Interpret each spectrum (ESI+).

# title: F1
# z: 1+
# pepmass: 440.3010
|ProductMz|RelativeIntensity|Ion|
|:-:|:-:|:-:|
|70.065|50||
|72.081|24||
|81.070|21|C6H9+|
|84.081|40||
|86.097|76||
|93.070|22|C7H9+|
|95.086|27|C7H11+|
|100.076|39||
|107.086|21|C8H11+|
|120.081|46||
|126.022|100||
|145.101|21|C11H13+|
|173.133|19|C13H17+|
|180.102|25|C10H14NO2+|
|201.128|22|C14H17O+|
|333.220|30||
|351.233|62|C24H31O2+ loss of H11NO4|
|369.241|34|C24H33O3+ loss of H9NO3|
Interpretation: Tentative composition C24H42NO6+. The call may need more than this one scan. Confidence 0.63. RT = 201 s

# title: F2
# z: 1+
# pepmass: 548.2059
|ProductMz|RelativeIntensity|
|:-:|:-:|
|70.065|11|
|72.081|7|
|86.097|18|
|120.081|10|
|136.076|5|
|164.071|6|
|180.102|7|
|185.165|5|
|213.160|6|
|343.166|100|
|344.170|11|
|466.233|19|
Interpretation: Fragments with one fitting formula: 136.076 C8H10NO+, 120.081 C8H10N+, 86.097 C5H12N+, 72.081 C4H10N+, 70.065 C4H8N+. Often a marker: 86.097 (leucine or isoleucine immonium); isomers are possible. No confident formula. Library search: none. RT = 200 s

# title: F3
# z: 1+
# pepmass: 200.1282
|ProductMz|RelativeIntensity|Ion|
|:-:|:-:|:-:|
|55.055|9|C4H7+|
|55.935|5||
|74.097|5|C4H12N+|
|83.086|20|C6H11+|
|88.968|6||
|125.961|4||
|126.091|100|C7H12NO+ loss of C3H6O2|
|127.095|4||
|128.951|27||
|135.946|10||
|146.961|20||
|153.956|6||
|158.961|9||
|200.128|37|C10H18NO3+ (precursor)|
Interpretation: Likely formula C10H17NO3 ([M+H]+, ion C10H18NO3+). Confidence 0.85. RT = 197 s

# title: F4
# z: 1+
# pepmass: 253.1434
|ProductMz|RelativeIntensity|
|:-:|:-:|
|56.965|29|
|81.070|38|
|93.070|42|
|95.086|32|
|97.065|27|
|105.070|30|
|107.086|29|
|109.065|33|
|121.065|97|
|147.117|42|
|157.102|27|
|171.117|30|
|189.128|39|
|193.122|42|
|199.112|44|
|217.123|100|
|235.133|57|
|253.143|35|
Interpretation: Neutral losses: H2O to 235.133, 2 H2O to 217.123, 3 H2O to 199.112, C2H4O2 to 193.122. Fragments with one fitting formula: 147.117 C11H15+, 107.086 C8H11+, 105.070 C8H9+, 97.065 C6H9O+, 95.086 C7H11+, 93.070 C7H9+, 81.070 C6H9+. No confident formula. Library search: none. RT = 193 s

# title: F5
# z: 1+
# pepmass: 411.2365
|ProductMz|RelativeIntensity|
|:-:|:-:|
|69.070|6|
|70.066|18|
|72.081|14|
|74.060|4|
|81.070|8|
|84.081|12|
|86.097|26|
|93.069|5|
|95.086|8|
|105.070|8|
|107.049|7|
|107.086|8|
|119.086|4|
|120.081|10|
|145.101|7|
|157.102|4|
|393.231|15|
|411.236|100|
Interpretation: Fragments with one fitting formula: 157.102 C12H13+, 145.101 C11H13+, 120.081 C8H10N+, 119.086 C9H11+, 107.086 C8H11+, 107.049 C7H7O+, 105.070 C8H9+, 95.086 C7H11+, 93.069 C7H9+, 86.097 C5H12N+, 84.081 C5H10N+, 81.070 C6H9+, 74.060 C3H8NO+, 72.081 C4H10N+, 70.066 C4H8N+, 69.070 C5H9+. Often a marker: 120.081 (phenylalanine immonium), 86.097 (leucine or isoleucine immonium), 84.081 (lysine or pipecolate immonium); isomers are possible. No confident formula. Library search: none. RT = 192 s

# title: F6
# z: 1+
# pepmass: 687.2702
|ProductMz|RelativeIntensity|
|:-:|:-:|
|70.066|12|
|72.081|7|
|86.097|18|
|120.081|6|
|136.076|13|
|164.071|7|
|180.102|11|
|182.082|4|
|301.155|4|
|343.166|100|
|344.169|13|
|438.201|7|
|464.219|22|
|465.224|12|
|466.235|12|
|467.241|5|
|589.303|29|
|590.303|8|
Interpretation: Fragments with one fitting formula: 120.081 C8H10N+, 86.097 C5H12N+, 72.081 C4H10N+, 70.066 C4H8N+. Often a marker: 86.097 (leucine or isoleucine immonium); isomers are possible. No confident formula. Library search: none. RT = 192 s

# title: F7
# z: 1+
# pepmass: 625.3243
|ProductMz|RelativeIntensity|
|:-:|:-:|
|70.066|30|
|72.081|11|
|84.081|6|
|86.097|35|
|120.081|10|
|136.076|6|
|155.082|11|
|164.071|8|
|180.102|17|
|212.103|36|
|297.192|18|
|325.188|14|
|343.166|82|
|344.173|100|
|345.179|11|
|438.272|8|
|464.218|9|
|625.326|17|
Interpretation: Fragments with one fitting formula: 120.081 C8H10N+, 86.097 C5H12N+, 84.081 C5H10N+, 72.081 C4H10N+, 70.066 C4H8N+. Often a marker: 86.097 (leucine or isoleucine immonium), 70.066 (proline immonium); isomers are possible. Formula candidates: C33H45N4O8+, score 0.09. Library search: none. RT = 196 s

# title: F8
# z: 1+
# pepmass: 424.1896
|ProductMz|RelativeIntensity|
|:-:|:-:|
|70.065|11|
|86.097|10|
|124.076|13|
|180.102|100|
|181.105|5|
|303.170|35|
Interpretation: Fragments with one fitting formula: 86.097 C5H12N+, 70.065 C4H8N+. Formula candidates: C20H30N3O5S+, score 0.16. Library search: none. RT = 194 s

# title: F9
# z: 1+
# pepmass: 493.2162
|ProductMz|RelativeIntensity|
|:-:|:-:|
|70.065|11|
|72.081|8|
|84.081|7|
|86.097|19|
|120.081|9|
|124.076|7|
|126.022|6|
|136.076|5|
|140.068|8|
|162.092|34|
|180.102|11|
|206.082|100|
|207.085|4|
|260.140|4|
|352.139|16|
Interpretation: Fragments with one fitting formula: 124.076 C7H10NO+, 120.081 C8H10N+, 86.097 C5H12N+, 84.081 C5H10N+, 72.081 C4H10N+, 70.065 C4H8N+. Often a marker: 86.097 (leucine or isoleucine immonium); isomers are possible. No confident formula. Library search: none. RT = 204 s

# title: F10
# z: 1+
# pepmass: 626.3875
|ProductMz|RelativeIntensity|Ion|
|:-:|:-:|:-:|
|70.066|47|C4H8N+|
|72.081|9|C4H10N+|
|86.097|48|C5H12N+|
|155.082|33|C7H11N2O2+|
|180.102|9|C10H14NO2+|
|184.108|6|C8H14N3O2+|
|199.180|5|C11H23N2O+|
|212.103|100|C9H14N3O3+|
|228.135|7|C10H18N3O3+|
|297.192|57||
|325.187|44||
|343.166|11||
|344.172|12||
|410.277|18||
|438.272|25|C21H36N5O5+|
|523.360|5|C26H47N6O5+|
|551.353|7|C27H47N6O6+ loss of C2H5NO2|
|626.393|10|C29H52N7O8+ (precursor)|
Interpretation: [M+H]+ of C29H51N7O8; a weak lead is CCC(C)C(NC(=O)CNC(=O)C(CC(C)C)NC(=O)C1CCCN1)C(=O)NC(C(=O)NCC(=O)NCC(=O)O)C(C)CC or something close to it. Confidence 0.51. RT = 198 s

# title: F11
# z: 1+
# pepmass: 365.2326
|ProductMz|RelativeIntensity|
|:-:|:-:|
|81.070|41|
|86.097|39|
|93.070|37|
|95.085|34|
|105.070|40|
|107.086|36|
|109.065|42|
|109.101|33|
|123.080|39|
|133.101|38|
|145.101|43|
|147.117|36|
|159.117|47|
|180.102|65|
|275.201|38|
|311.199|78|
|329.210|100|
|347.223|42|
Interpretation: Neutral losses: H2O to 347.223, 2 H2O to 329.210. Fragments with one fitting formula: 159.117 C12H15+, 147.117 C11H15+, 145.101 C11H13+, 133.101 C10H13+, 109.101 C8H13+, 109.065 C7H9O+, 107.086 C8H11+, 105.070 C8H9+, 95.085 C7H11+, 93.070 C7H9+, 86.097 C5H12N+, 81.070 C6H9+. Often a marker: 86.097 (leucine or isoleucine immonium); isomers are possible. No confident formula. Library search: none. RT = 196 s

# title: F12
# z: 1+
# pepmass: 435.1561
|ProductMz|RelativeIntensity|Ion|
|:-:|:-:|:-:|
|70.066|2|C4H8N+|
|72.081|3|C4H10N+|
|84.081|1|C5H10N+|
|86.097|4|C5H12N+|
|110.071|1||
|120.081|1|C8H10N+|
|136.076|1|C8H10NO+|
|166.086|1|C9H12NO2+|
|180.102|1|C10H14NO2+|
|267.132|1|C11H20N2NaO4+|
|288.066|1|C13H15NNaO3S+|
|301.119|1||
|305.093|10|C13H18N2NaO3S+|
|306.096|1||
|333.088|2|C14H18N2NaO4S+|
|361.084|3|C15H18N2NaO5S+ loss of C4H10O|
|417.146|4|C19H26N2NaO5S+ loss of H2O|
|435.157|100|C19H28N2NaO6S+ (precursor)|
Interpretation: Likely formula C19H28N2O6S ([M+Na]+, ion C19H28N2NaO6S+). Confidence 0.89. RT = 193 s.
Structure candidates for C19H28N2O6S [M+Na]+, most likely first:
  0.17 CC(C)(CO)C(O)C(=O)NCCC(=O)NCCSC(=O)C(O)c1ccccc1 (in silico)
  0.05 CC(C)(CO)C(O)C(=O)NCCC(=O)NCCSC(=O)Cc1ccc(O)cc1 (in silico)
  0.78 other

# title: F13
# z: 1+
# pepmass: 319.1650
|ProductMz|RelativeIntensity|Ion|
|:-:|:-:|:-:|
|108.081|16|C7H10N+|
|124.076|26|C7H10NO+|
|136.076|25|C8H10NO+|
|148.076|56|C9H10NO+|
|152.071|46|C8H10NO2+|
|166.087|80|C9H12NO2+|
|194.081|100|C10H12NO3+|
|195.089|19|C10H13NO3+•|
|196.097|59|C10H14NO3+|
|231.150|14|C14H19N2O+ loss of C3H4O3|
|255.113|28|C15H15N2O2+ loss of C2H8O2|
|256.096|24|C15H14NO3+ loss of C2H9NO|
|259.144|20|C15H19N2O2+ loss of C2H4O2|
|273.160|22|C16H21N2O2+ loss of CH2O2|
|301.118|12||
|301.154|45|C17H21N2O3+ loss of H2O|
|302.101|19||
|319.167|11|C17H23N2O4+ (precursor)|
Interpretation: Likely formula C17H22N2O4 ([M+H]+, ion C17H23N2O4+). A better scan would help confirm this. Confidence 0.76. RT = 201 s

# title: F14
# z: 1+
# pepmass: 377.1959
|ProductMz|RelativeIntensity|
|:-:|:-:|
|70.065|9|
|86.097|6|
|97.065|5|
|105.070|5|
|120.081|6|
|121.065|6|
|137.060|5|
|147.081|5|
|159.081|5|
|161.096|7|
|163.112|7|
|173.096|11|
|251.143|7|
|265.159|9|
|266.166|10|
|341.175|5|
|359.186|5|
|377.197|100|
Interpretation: Neutral losses: H2O to 359.186, 2 H2O to 341.175. Fragments with one fitting formula: 120.081 C8H10N+, 105.070 C8H9+, 97.065 C6H9O+, 86.097 C5H12N+, 70.065 C4H8N+. Often a marker: 120.081 (phenylalanine immonium), 86.097 (leucine or isoleucine immonium), 70.065 (proline immonium); isomers are possible. No confident formula. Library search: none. RT = 192 s

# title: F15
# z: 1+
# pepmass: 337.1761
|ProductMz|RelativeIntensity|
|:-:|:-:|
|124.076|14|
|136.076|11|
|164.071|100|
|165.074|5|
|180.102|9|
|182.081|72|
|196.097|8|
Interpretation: Tentative composition C20H26NaO3+. This ion alone may not settle the call. Some main peaks are unassigned, so the spectrum may be mixed. RT = 194 s

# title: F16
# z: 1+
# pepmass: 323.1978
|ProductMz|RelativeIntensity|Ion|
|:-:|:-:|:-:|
|95.086|5|C7H11+|
|108.081|71|C7H10N+|
|124.076|6|C7H10NO+|
|126.091|4|C7H12NO+|
|138.092|9|C8H12NO+|
|150.091|7|C9H12NO+|
|156.102|8|C8H14NO2+|
|166.086|20|C9H12NO2+|
|168.102|100|C9H14NO2+|
|169.106|4||
|180.102|60|C10H14NO2+|
|245.164|9|C15H21N2O+ loss of C2H6O3|
|305.185|15|C17H25N2O3+ loss of H2O|
Interpretation: Tentative composition C17H27N2O4+. Confidence 0.64. RT = 202 s

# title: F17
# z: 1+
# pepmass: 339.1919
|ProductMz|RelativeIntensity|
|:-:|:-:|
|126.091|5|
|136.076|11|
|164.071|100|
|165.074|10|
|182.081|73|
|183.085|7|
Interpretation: Formula candidates: C17H27N2O5+, score 0.66. Under C17H27N2O5+: peaks explained: 182.081 C9H12NO3+, 164.071 C9H10NO2+, 136.076 C8H10NO+, 126.091 C7H12NO+. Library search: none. RT = 199 s

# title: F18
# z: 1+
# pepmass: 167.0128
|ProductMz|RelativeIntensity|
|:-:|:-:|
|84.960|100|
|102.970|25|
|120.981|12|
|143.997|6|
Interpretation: Reads as inorganic or metal-containing ion. Confidence 0.80. RT = 199 s

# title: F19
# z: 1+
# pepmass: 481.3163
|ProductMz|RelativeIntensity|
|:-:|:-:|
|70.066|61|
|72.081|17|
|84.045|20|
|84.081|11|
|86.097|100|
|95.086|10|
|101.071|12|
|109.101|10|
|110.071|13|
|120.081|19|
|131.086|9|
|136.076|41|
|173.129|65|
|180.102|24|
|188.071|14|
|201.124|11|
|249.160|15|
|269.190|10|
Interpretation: Fragments with one fitting formula: 136.076 C8H10NO+, 131.086 C10H11+, 120.081 C8H10N+, 109.101 C8H13+, 101.071 C4H9N2O+, 95.086 C7H11+, 86.097 C5H12N+, 84.081 C5H10N+, 84.045 C4H6NO+, 72.081 C4H10N+, 70.066 C4H8N+. Often a marker: 136.076 (tyrosine immonium), 120.081 (phenylalanine immonium), 86.097 (leucine or isoleucine immonium); isomers are possible. No confident formula. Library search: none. RT = 199 s

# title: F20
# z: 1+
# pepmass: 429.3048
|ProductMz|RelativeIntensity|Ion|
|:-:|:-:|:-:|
|70.065|18|C4H8N+|
|72.081|14|C4H10N+|
|81.070|9|C6H9+|
|84.081|8|C5H10N+|
|86.097|100|C5H12N+|
|95.086|10|C7H11+|
|105.070|8|C8H9+|
|109.101|8|C8H13+|
|119.086|8|C9H11+|
|121.101|8|C9H13+|
|132.102|9|C6H14NO2+|
|157.134|9|C8H17N2O+|
|180.102|34|C10H14NO2+|
|185.130|10||
|199.181|37|C11H23N2O+|
|203.140|13|C9H19N2O3+|
|227.176|20|C12H23N2O2+|
|429.300|10||
Interpretation: Likely formula C21H40N4O5 ([M+H]+, ion C21H41N4O5+). A better scan would help confirm this. Confidence 0.74. RT = 196 s

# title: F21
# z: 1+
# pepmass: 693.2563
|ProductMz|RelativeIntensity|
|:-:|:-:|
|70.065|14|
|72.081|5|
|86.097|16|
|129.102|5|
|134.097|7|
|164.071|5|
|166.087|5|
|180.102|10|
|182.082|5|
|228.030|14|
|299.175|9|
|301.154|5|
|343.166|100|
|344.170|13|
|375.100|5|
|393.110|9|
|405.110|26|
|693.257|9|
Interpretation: Fragments with one fitting formula: 134.097 C9H12N+, 86.097 C5H12N+, 72.081 C4H10N+, 70.065 C4H8N+. Often a marker: 86.097 (leucine or isoleucine immonium); isomers are possible. Formula candidates: C25H45N2O20+, score 0.41. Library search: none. RT = 197 s

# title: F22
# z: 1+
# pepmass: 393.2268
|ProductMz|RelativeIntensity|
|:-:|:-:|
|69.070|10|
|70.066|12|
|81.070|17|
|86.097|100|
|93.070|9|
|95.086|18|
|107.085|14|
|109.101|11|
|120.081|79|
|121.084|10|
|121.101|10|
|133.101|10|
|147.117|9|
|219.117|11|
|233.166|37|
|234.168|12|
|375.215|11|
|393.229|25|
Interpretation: Fragments with one fitting formula: 147.117 C11H15+, 133.101 C10H13+, 121.101 C9H13+, 120.081 C8H10N+, 109.101 C8H13+, 107.085 C8H11+, 95.086 C7H11+, 93.070 C7H9+, 86.097 C5H12N+, 81.070 C6H9+, 70.066 C4H8N+, 69.070 C5H9+. Often a marker: 120.081 (phenylalanine immonium), 86.097 (leucine or isoleucine immonium); isomers are possible. No confident formula. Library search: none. RT = 204 s

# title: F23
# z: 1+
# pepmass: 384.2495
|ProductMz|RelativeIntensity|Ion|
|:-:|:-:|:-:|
|136.076|4|C8H10NO+|
|164.071|65|C9H10NO2+|
|180.102|13|C10H14NO2+|
|182.081|100|C9H12NO3+|
|183.085|6||
Interpretation: Tentative composition C19H34N3O5+. A better scan would help confirm this. Confidence 0.76. RT = 203 s

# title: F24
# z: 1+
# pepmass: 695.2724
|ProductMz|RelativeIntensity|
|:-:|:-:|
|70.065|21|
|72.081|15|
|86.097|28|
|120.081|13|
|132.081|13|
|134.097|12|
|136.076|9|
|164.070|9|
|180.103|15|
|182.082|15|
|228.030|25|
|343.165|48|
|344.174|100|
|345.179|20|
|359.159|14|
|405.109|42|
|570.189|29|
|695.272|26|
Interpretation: Fragments with one fitting formula: 136.076 C8H10NO+, 134.097 C9H12N+, 132.081 C9H10N+, 120.081 C8H10N+, 86.097 C5H12N+, 72.081 C4H10N+, 70.065 C4H8N+. Often a marker: 86.097 (leucine or isoleucine immonium), 70.065 (proline immonium); isomers are possible. No confident formula. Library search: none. RT = 202 s

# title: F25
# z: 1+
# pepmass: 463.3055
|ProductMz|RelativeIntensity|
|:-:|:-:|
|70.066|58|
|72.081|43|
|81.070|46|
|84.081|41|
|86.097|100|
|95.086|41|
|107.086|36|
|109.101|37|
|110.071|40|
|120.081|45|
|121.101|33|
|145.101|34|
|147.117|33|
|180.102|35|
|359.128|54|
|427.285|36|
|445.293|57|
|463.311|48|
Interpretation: Neutral losses: 2 H2O to 427.285. Fragments with one fitting formula: 147.117 C11H15+, 145.101 C11H13+, 121.101 C9H13+, 120.081 C8H10N+, 109.101 C8H13+, 107.086 C8H11+, 95.086 C7H11+, 86.097 C5H12N+, 84.081 C5H10N+, 81.070 C6H9+, 72.081 C4H10N+, 70.066 C4H8N+. Often a marker: 120.081 (phenylalanine immonium), 86.097 (leucine or isoleucine immonium), 84.081 (lysine or pipecolate immonium); isomers are possible. No confident formula. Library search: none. RT = 198 s
